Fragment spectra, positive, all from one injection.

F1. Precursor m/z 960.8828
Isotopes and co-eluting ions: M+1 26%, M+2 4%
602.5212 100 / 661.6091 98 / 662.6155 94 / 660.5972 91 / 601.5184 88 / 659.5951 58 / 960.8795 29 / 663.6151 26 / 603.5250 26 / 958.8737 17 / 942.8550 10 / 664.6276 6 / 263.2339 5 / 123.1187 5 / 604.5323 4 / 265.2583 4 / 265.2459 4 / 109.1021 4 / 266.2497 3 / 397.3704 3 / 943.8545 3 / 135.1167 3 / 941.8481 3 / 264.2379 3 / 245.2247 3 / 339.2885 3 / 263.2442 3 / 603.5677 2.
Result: The ion is C61H116NO6+. The selected precursor is its M+2 isotope peak. (p = 0.94). Eluted at 10.4 min. Collision energy 20.

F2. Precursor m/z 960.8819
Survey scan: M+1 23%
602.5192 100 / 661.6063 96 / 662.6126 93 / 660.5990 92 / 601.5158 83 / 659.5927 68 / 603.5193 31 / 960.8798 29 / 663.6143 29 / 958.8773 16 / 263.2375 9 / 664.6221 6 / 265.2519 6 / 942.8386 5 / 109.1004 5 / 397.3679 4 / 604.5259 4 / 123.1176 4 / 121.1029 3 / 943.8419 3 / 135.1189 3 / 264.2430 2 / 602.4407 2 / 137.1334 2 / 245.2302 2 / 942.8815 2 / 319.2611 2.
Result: The ion is C61H116NO6+. The selected precursor is its M+2 isotope peak. Eluted at 10.4 min. Collision energy 20.

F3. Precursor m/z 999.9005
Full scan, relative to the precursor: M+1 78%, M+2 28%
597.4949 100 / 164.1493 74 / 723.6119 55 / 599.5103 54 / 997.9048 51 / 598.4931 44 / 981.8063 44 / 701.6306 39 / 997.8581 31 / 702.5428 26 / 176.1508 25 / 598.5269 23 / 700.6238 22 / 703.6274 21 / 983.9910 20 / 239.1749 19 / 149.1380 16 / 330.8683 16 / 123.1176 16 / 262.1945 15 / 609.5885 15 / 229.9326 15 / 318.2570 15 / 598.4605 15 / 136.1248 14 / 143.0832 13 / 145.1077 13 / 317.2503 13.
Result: The ion is C63H119N2O6+. Another ion of the same compound would help confirm this. Eluted at 10.4 min. Collision energy 20.

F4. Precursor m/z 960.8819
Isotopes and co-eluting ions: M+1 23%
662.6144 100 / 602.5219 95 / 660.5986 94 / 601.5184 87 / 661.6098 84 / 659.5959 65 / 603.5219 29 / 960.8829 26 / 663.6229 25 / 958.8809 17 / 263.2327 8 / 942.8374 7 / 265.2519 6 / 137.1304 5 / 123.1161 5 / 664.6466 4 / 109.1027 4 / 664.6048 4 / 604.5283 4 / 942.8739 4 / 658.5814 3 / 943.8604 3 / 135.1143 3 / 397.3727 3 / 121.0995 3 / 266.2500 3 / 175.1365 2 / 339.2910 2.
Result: The ion is C61H116NO6+. The selected precursor is its M+2 isotope peak. Eluted at 10.4 min. Collision energy 20.

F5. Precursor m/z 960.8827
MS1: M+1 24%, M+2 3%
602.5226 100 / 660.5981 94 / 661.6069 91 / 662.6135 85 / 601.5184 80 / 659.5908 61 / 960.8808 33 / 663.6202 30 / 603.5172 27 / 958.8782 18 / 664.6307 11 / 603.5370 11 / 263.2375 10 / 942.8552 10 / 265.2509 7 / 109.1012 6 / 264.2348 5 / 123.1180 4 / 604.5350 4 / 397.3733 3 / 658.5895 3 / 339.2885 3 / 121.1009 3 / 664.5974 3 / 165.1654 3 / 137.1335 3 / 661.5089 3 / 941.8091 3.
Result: The ion is C61H116NO6+. The selected precursor is its M+2 isotope peak. Eluted at 10.4 min. Collision energy 20.

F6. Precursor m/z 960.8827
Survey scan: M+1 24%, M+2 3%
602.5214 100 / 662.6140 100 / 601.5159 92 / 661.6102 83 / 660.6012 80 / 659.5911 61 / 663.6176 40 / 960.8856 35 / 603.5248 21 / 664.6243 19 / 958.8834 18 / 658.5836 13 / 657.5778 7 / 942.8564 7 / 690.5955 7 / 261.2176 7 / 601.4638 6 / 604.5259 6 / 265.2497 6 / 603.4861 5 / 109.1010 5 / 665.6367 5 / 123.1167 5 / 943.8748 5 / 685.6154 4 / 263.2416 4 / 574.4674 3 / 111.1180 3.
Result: The ion is C61H116NO6+. The selected precursor is its M+2 isotope peak. (p = 0.94). Eluted at 10.4 min. Collision energy 20.

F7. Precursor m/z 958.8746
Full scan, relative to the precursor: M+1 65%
601.5172 100 C39H69O4+ / 663.6299 85 C43H83O4+ / 958.8716 78 C61H116NO6+ precursor / 657.5810 59 C43H77O4+ / 602.5245 49 C39H70O4+• / 573.4871 45 C37H65O4+ / 664.6351 43 / 659.5948 39 C43H79O4+ / 661.6074 38 / 685.5977 33 C44H79NO4+• / 261.2213 27 C18H29O+ / 662.6165 18 / 658.5756 17 C42H76NO4+ / 686.6107 15 C44H80NO4+ / 941.8489 15 C61H113O6+ (loss of NH3) / 660.5766 14 / 602.4916 13 C38H66O5+• / 658.6040 12 / 317.2489 11 C21H33O2+ / 685.6350 11 C42H85O6+ / 664.5932 11 / 574.4973 9 / 942.8716 9 / 660.6140 9 C39H82NO6+ / 662.5854 8 / 603.5184 8 / 397.3581 7 / 574.4709 6.
Result: The ion is C61H116NO6+. Likely class: Glycerolipids. A better scan would help confirm this. (p = 0.94). Eluted at 10.5 min. Collision energy 20.

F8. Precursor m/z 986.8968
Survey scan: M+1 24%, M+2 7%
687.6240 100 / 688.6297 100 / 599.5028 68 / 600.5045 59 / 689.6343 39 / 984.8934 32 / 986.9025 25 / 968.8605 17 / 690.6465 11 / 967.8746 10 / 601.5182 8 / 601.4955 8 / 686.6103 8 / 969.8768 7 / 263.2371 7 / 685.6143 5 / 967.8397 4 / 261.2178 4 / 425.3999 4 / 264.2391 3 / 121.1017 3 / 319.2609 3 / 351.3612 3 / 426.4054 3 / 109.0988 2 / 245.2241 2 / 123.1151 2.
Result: The ion is C63H118NO6+. The selected precursor is its M+2 isotope peak. (p = 0.95). Eluted at 10.5 min. Collision energy 20.

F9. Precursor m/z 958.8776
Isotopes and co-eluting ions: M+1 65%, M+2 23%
663.6263 100 C43H83O4+ / 958.8769 95 C61H116NO6+ precursor / 601.5223 87 C39H69O4+ / 657.5765 68 / 573.4927 50 / 261.2208 42 C18H29O+ / 602.5225 38 C39H70O4+• / 574.4961 33 C37H66O4+• / 664.6386 33 / 685.6265 33 / 686.6096 31 C44H80NO4+ / 658.5863 25 C43H78O4+• / 659.6000 17 C43H79O4+ / 685.5953 16 C44H79NO4+• / 664.6086 14 / 685.5683 11 / 661.6214 9 / 317.2509 9 / 665.6187 8 / 603.5250 8 / 644.9368 7 / 123.0972 7 / 665.6436 7 / 135.1172 7 C10H15+ / 942.8743 6 / 923.8524 6 / 941.8467 6 C61H113O6+ (loss of NH3) / 243.2120 6 C18H27+.
Result: The ion is C61H116NO6+. A better scan would help confirm this. (p = 0.97). Eluted at 10.5 min. Collision energy 20.

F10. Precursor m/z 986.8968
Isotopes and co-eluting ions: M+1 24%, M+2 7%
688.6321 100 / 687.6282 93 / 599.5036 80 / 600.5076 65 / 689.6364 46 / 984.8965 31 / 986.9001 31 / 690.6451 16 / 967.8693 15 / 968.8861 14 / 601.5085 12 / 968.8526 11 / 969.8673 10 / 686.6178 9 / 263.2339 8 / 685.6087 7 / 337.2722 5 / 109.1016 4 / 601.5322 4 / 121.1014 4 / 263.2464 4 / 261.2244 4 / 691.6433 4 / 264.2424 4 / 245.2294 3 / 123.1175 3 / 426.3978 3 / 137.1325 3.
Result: The ion is C63H118NO6+. The selected precursor is its M+2 isotope peak. (p = 0.96). Eluted at 10.5 min. Collision energy 20.

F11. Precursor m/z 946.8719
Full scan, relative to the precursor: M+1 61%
649.6093 100 C42H81O4+ / 575.4957 58 / 603.5363 58 C39H71O4+ / 673.5992 43 C43H79NO4+• / 647.5910 41 / 674.6178 29 C44H82O4+• / 673.6232 27 / 946.8726 26 C60H116NO6+ precursor / 645.5791 26 C42H77O4+ / 646.5687 17 / 576.4949 17 C36H66NO4+ / 650.6248 16 / 648.5911 16 C41H78NO4+ / 604.5383 16 / 650.5905 13 / 335.2529 13 / 263.2025 12 C17H27O2+ / 659.6056 11 / 675.6167 10 / 577.5148 9 C37H69O4+ / 589.5101 9 / 649.5212 9 / 674.5810 9 / 576.5201 8 C33H70NO6+ / 651.6194 8 / 239.2377 7 C16H31O+ / 648.6141 7 / 604.5190 6.
Result: Tentative composition C60H116NO6+. (p = 0.84). Eluted at 10.5 min. Collision energy 20.

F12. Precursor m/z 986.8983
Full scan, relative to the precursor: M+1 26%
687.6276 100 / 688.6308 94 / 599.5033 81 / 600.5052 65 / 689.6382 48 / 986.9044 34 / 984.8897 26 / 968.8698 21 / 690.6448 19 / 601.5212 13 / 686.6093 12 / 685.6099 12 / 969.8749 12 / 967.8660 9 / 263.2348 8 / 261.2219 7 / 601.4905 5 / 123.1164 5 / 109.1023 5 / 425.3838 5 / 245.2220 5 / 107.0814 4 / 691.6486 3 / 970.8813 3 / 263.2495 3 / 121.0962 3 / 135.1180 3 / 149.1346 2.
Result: The ion is C63H118NO6+. The selected precursor is its M+2 isotope peak. (p = 0.96). Eluted at 10.5 min. Collision energy 20.

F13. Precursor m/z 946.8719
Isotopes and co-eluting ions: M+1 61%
649.6104 100 C42H81O4+ / 575.5040 76 C37H67O4+ / 673.6116 53 C44H81O4+ / 946.8730 51 C60H116NO6+ precursor / 650.6130 39 / 603.5287 37 / 647.5927 36 C42H79O4+ / 674.6066 34 C43H80NO4+ / 659.5900 34 / 645.5937 27 / 604.5425 22 C39H72O4+• / 576.5193 21 C33H70NO6+ / 651.6070 19 / 648.5962 16 / 646.5829 15 / 576.4871 11 / 263.2386 10 C18H31O+ / 577.5042 10 C36H67NO4+• / 604.5111 9 / 501.2360 7 / 675.6188 7 / 109.1020 6 C8H13+ / 589.5106 6 / 589.5348 5 / 661.6093 4 C43H81O4+ / 125.1313 4 / 590.5224 4 / 113.1164 3.
Result: Tentative composition C60H116NO6+. Likely class: Glycerolipids. (p = 0.84). Eluted at 10.5 min. Collision energy 20.

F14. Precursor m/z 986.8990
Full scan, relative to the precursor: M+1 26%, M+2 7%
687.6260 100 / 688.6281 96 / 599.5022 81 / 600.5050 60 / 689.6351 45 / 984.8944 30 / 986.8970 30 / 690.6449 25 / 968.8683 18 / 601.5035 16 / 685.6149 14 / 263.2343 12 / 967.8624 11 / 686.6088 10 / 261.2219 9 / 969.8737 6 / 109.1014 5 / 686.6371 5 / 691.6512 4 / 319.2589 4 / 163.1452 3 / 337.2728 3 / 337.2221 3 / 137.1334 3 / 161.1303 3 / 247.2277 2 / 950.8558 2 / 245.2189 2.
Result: The ion is C63H118NO6+. The selected precursor is its M+2 isotope peak. (p = 0.96). Eluted at 10.5 min. Collision energy 20.

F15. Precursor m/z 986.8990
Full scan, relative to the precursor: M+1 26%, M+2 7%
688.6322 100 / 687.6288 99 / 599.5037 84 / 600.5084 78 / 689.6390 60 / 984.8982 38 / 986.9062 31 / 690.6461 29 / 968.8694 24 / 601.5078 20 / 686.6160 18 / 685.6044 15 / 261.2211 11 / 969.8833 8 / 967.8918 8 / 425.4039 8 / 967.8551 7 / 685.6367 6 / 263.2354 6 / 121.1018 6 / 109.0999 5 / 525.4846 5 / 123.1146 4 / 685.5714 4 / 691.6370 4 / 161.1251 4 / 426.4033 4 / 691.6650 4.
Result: The ion is C63H118NO6+. The selected precursor is its M+2 isotope peak. (p = 0.96). Eluted at 10.5 min. Collision energy 20.

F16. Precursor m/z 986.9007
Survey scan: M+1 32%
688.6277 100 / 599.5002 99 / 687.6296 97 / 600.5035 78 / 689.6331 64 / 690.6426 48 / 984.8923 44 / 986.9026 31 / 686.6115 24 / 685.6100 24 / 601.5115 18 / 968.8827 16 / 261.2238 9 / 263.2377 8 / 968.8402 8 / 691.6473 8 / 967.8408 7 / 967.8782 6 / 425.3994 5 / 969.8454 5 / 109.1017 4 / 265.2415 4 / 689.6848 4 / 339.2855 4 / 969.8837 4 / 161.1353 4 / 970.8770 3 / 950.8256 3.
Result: The ion is C63H118NO6+. Likely class: Glycerolipids. The selected precursor is its M+2 isotope peak. (p = 0.96). Eluted at 10.5 min. Collision energy 20.

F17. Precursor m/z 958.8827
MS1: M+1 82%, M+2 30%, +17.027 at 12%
573.4894 100 C37H65O4+ / 663.6282 49 C43H83O4+ / 685.6356 33 C42H85O6+ / 425.3835 33 / 664.6359 31 / 661.5986 28 C42H79NO4+• / 685.5972 27 C44H79NO4+• / 942.8541 22 C60H112NO6+ (loss of CH4) / 574.4850 22 C36H64NO4+ / 686.6039 19 C44H80NO4+ / 687.6183 18 C44H81NO4+• / 659.5901 16 / 601.5035 14 C38H67NO4+• / 149.1308 13 / 657.5818 12 C43H77O4+ / 686.6360 12 / 601.5446 9 / 663.5818 9 / 109.1030 9 / 261.2326 8 / 602.5177 8 C38H68NO4+ / 261.2187 8 / 318.2502 8 / 658.5982 8 C39H80NO6+ / 604.5506 7 C35H74NO6+ / 315.2666 7 C22H35O+ / 602.5645 6 / 660.5944 5.
Result: The ion is C61H116NO6+. A better scan would help confirm this. (p = 0.96). Eluted at 10.5 min. Collision energy 20.

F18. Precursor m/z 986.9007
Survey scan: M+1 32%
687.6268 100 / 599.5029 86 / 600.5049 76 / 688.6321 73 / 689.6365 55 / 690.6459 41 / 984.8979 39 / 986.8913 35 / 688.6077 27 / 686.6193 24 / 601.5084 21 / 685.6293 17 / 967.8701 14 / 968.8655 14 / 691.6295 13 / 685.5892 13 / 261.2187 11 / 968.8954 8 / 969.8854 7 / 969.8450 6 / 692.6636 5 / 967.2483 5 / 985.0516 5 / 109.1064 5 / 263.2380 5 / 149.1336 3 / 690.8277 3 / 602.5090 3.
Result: The ion is C63H118NO6+. The selected precursor is its M+2 isotope peak. (p = 0.96). Eluted at 10.5 min. Collision energy 20.

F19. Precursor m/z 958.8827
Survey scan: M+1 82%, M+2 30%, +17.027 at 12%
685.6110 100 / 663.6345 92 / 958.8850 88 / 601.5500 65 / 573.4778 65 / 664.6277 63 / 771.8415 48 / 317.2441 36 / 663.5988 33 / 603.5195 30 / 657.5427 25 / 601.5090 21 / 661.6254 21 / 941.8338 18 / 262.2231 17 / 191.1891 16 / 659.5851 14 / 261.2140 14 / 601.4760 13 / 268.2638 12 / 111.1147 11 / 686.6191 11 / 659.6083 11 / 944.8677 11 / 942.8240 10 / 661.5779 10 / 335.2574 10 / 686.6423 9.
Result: The ion is C61H116NO6+. A better scan would help confirm this. Eluted at 10.6 min. Collision energy 20.

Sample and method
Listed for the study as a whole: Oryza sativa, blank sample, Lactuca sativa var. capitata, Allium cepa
MS platform: Waters Xevo G2 Q-Tof
This injection: cultivar: Tsurunoko; tissue: seed; organism: Glycine max
Study: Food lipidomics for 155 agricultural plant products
